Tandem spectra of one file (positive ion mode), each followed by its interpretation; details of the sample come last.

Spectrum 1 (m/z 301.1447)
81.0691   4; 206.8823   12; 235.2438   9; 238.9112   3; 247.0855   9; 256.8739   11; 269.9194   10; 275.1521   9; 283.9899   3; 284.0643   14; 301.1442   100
Composition C16H22NaO4+; not identified further. This ion alone may not settle the call. Retention time: 375 s.

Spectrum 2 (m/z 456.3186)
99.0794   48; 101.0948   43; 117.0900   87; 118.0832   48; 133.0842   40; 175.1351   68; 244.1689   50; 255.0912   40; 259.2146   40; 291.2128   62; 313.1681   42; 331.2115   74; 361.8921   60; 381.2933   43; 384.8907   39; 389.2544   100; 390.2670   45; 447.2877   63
Unassigned. Retention time: 385 s.

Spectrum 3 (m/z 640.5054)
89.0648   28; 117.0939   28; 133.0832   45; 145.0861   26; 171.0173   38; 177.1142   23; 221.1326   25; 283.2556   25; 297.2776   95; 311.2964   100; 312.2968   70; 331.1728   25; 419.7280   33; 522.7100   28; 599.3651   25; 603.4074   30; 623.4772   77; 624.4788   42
Best ion formula, uncertain: C33H70NO10+. A better scan would help confirm this. Retention time: 469 s.

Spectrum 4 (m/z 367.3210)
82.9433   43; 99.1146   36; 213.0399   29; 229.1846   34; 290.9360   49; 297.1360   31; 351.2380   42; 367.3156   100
Best ion formula, uncertain: C21H44NaO3+. This ion alone may not settle the call. Retention time: 495 s.

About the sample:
Species: Homo sapiens
Instrument: maXis
Sample: material: facial skin swab; method: C18 reverse phase, ESI positive, maXis; extract: ethanol-water 1:1; clinical group: healthy
Dataset: Shiseido skin samples
